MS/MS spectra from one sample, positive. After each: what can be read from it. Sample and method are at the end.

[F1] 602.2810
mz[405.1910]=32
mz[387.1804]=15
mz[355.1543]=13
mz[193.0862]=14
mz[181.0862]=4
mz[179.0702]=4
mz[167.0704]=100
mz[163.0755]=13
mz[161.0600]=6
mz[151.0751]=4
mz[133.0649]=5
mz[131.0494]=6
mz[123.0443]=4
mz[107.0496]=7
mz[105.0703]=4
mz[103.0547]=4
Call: [M+NH4]+ of C28H40O13; a weak lead is COc1cc(CC(CO)C(COC2OC(CO)C(O)C(O)C2O)Cc2cc(OC)c(O)c(OC)c2)cc(OC)c1O or something close to it. Likely class: Lignan glycosides. Estimated probability 0.51. Collision energy 27.5.
Peak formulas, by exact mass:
  103.0547: C8H7+
  105.0703: C8H9+
  107.0496: C7H7O+
  123.0443: C7H7O2+
  131.0494: C9H7O+
  133.0649: C9H9O+
  161.0600: C10H9O2+
  163.0755: C10H11O2+
  167.0704: C9H11O3+
  193.0862: C11H13O3+
  405.1910: C22H29O7+
Structure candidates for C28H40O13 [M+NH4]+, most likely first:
  COc1cc(CC(CO)C(COC2OC(CO)C(O)C(O)C2O)Cc2cc(OC)c(O)c(OC)c2)cc(OC)c1O, p=23%
  COCC(Cc1cc(OC)c(O)c(OC)c1)C(COC1OC(CO)C(O)C(O)C1O)Cc1cc(O)c(O)c(OC)c1, p=4%
  COc1cc(CC(CO)C(CO)Cc2cc(OC)c(OC3OC(CO)C(O)C(O)C3O)c(OC)c2)cc(OC)c1O, p=3%
  none of these, p=70%

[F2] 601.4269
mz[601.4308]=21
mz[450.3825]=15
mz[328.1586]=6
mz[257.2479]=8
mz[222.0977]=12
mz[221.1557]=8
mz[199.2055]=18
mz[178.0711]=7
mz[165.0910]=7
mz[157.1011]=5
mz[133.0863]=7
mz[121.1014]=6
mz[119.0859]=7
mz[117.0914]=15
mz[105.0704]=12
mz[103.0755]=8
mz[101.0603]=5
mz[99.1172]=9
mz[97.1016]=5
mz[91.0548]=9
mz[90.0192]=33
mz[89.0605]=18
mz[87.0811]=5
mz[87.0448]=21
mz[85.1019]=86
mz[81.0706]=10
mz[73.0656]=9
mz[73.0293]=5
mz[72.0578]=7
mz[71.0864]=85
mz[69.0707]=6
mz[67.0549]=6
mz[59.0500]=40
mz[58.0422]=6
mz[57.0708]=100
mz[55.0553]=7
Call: Small ions: 157.1011 C12H13+, 133.0863 C6H13O3+, 121.1014 C9H13+, 119.0859 C9H11+, 117.0914 C6H13O2+, 105.0704 C8H9+, 103.0755 C5H11O2+, 99.1172 C7H15+, 97.1016 C7H13+, 91.0548 C7H7+, 89.0605 C4H9O2+, 87.0448 C4H7O2+, 85.1019 C6H13+, 81.0706 C6H9+, 67.0549 C5H7+. No confident formula. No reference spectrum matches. Collision energy 27.5.

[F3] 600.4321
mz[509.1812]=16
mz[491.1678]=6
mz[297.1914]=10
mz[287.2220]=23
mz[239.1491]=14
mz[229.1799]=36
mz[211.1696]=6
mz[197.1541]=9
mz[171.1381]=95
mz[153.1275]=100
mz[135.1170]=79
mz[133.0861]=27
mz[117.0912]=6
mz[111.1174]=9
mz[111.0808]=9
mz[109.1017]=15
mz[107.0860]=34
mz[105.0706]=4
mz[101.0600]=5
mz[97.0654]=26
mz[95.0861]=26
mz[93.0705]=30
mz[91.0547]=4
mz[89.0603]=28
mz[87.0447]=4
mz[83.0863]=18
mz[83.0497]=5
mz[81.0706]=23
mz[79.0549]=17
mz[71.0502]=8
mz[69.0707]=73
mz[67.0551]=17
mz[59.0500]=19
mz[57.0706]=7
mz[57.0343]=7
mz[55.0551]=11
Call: Small ions: 171.1381 C10H19O2+, 153.1275 C10H17O+, 135.1170 C10H15+, 133.0861 C6H13O3+, 117.0912 C6H13O2+, 111.1174 C8H15+, 111.0808 C7H11O+, 109.1017 C8H13+, 107.0860 C8H11+, 97.0654 C6H9O+, 95.0861 C7H11+, 93.0705 C7H9+, 89.0603 C4H9O2+, 83.0863 C6H11+, 81.0706 C6H9+, 79.0549 C6H7+. Formula candidates: C29H62NO11+ (score 0.42, explains 82%). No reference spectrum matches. Collision energy 27.5.
